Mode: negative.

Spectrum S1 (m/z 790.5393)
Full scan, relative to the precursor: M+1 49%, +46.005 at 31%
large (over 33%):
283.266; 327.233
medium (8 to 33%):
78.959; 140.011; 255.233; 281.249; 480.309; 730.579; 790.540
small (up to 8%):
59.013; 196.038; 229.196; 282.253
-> The ion is C45H77NO8P-. Class: Glycerophospholipids. Retention time: 1172 s. Energy setting: 30.

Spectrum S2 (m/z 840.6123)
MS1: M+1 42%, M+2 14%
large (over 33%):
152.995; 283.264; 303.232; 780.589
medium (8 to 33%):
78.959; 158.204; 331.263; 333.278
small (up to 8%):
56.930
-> Neutral losses: C2H4O2 to 780.589. A weak lead: PC O-38:4, C46H86NO7P, [M+HCOO]-. Retention time: 1170 s. Energy setting: 30.

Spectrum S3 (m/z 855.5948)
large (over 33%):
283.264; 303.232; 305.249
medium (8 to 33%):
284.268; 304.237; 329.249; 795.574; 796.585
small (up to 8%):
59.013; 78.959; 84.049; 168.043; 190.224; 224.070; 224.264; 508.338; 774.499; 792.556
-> Neutral losses: C2H4O2 to 795.574. Lipid PC 38:4 (C46H84NO8P, [M+HCOO]-); chains and positions are not fixed. The selected precursor is its M+1 isotope peak. Retention time: 1174 s. Energy setting: 30.

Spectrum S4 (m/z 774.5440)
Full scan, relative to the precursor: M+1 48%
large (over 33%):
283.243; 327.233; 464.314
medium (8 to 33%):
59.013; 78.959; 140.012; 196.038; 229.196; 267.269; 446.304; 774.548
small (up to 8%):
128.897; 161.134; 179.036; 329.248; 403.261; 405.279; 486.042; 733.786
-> A weak lead: PE O-40:7, C45H78NO7P, [M-H]-. Retention time: 1177 s. Energy setting: 30.

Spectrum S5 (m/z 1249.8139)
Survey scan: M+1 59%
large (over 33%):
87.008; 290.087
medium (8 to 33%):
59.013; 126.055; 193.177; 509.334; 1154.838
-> [M-H]- of C64H118N2O21; a weak lead is GM3 d18:1/23:0, CCCCCCCCCCCCCC=CC(O)C(COC1OC(CO)C(OC2OC(CO)C(O)C(OC3(C(=O)O)CC(O)C(NC(C)=O)C(C(O)C(O)CO)O3)C2O)C(O)C1O)NC(=O)CCCCCCCCCCCCCCCCCCCCCC or something close to it. Class: Sphingolipids. Retention time: 1178 s. Energy setting: 30.
Ranked candidates for C64H118N2O21 [M-H]-: 0.42 GM3 d18:1/23:0, CCCCCCCCCCCCCC=CC(O)C(COC1OC(CO)C(OC2OC(CO)C(O)C(OC3(C(=O)O)CC(O)C(NC(C)=O)C(C(O)C(O)CO)O3)C2O)C(O)C1O)NC(=O)CCCCCCCCCCCCCCCCCCCCCC; 0.15 GM3 d20:1/21:0, CCCCCCCCCCCCCCCC=CC(O)C(COC1OC(CO)C(OC2OC(CO)C(O)C(OC3(C(=O)O)CC(O)C(NC(C)=O)C(C(O)C(O)CO)O3)C2O)C(O)C1O)NC(=O)CCCCCCCCCCCCCCCCCCCC; 0.03 CCCCCCCCCCCCCCC=CCCCCCCCCCCC(=O)NC(COC1OC(CO)C(OC2OC(CO)C(O)C(OC3(C(=O)O)CC(O)C(NC(C)=O)C(C(O)C(O)CO)O3)C2O)C(O)C1O)C(O)CCCCCCCCCCC; 0.40 other

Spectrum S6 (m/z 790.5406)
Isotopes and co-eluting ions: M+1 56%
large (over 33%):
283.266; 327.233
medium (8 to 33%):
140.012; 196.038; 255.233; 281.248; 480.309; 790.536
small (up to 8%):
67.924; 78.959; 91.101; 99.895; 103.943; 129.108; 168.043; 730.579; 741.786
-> The ion is C45H77NO8P-. Class: Glycerophospholipids. Retention time: 1183 s. Energy setting: 30.

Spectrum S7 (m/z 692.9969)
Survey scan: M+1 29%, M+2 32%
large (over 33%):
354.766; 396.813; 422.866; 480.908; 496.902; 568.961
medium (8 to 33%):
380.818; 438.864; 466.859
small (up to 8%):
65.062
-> Likely inorganic or metal-containing ion. Retention time: 1180 s. Energy setting: 30.

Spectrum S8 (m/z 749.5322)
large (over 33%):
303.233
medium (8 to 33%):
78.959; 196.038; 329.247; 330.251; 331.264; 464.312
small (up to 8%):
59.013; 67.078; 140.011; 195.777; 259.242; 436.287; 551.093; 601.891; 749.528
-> Lipid PE O-38:6 (C43H76NO7P, [M-H]-); chains and positions are not fixed. The selected precursor is its M+1 isotope peak. Retention time: 1173 s. Energy setting: 30.

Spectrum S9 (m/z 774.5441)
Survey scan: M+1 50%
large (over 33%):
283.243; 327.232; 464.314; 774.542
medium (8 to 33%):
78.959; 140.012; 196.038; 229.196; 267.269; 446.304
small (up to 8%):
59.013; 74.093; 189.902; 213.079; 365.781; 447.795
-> A weak lead: PE O-40:7, C45H78NO7P, [M-H]-. Retention time: 1166 s. Energy setting: 30.

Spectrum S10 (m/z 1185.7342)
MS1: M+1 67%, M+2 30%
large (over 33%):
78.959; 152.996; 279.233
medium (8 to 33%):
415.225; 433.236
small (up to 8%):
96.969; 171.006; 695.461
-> C63H111O16P2-; most likely C63H112O16P2 as [M-H]-. No structure assigned. Class: Glycerophospholipids. Retention time: 1181 s. Energy setting: 30.
Ranked candidates for C63H112O16P2 [M-H]-: 0.43 CCCCCC=CCC=CCCCCCCCC(=O)OCC(O)COP(=O)(O)OCC(O)COP(=O)(O)OCC(COC(=O)CCCCCCCC=CCC=CCCCCC)OC(=O)CCCCCCCC=CCC=CCCCCC; 0.15 1,2,2'-trilinoleoyl-,1'-monolysocardiolipin, CCCCCC=CCC=CCCCCCCCC(=O)OCC(COP(=O)(O)OCC(O)COP(=O)(O)OCC(CO)OC(=O)CCCCCCCC=CCC=CCCCCC)OC(=O)CCCCCCCC=CCC=CCCCCC; 0.42 other

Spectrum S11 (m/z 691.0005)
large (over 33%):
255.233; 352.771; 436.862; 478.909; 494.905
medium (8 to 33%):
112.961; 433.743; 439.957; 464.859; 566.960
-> Likely inorganic or metal-containing ion. Retention time: 1173 s. Energy setting: 30.

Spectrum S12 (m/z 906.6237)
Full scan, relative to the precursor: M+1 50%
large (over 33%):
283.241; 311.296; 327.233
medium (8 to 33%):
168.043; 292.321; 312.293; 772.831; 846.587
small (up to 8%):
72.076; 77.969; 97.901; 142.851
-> A weak lead: PC 42:6, C50H88NO8P, [M+HCOO]-. A better scan would help confirm this. Retention time: 1173 s. Energy setting: 30.

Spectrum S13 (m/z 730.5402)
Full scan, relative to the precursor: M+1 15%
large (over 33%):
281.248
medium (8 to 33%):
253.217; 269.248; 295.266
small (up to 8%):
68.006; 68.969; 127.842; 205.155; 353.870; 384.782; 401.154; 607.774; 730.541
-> Ion formula probably C40H77NO8P-. Class: Glycerophospholipids. Retention time: 1164 s. Energy setting: 30.

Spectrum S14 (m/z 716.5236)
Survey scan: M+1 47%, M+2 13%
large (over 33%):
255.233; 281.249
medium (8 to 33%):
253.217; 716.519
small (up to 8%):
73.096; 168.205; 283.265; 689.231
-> A weak lead: PE 34:1, C39H76NO8P, [M-H]-. Retention time: 1181 s. Energy setting: 30.

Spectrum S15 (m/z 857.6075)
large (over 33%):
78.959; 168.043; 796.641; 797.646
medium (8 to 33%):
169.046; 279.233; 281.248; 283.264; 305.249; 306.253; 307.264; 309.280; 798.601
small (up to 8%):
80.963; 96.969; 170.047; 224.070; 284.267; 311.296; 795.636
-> Likely the lipid PC 38:3 (C46H86NO8P, [M+HCOO]-). The selected precursor is its M+1 isotope peak. The spectrum may be mixed. Retention time: 1186 s. Energy setting: 30.

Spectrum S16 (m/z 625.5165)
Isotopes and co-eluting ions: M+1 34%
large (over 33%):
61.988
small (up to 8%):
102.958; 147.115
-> Tentative formulas, best first: C36H69N2O6-, score 0.16. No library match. Retention time: 1173 s. Energy setting: 30.

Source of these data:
Mass spectrometer: Thermo Q Exactive Orbitrap
Run type: pooled QC
Method: negative mode
Run details: chromatography: Reversed phase; Imtakt Cadenza CD-C18 (150 x 2.1mm, 3um); material: Heart; genotype: CHCHD10 S55L Het; sample source: Heart
Data set: Effect of high fat diet on heart lipidome in CHCHD10 mutant mice
Accession: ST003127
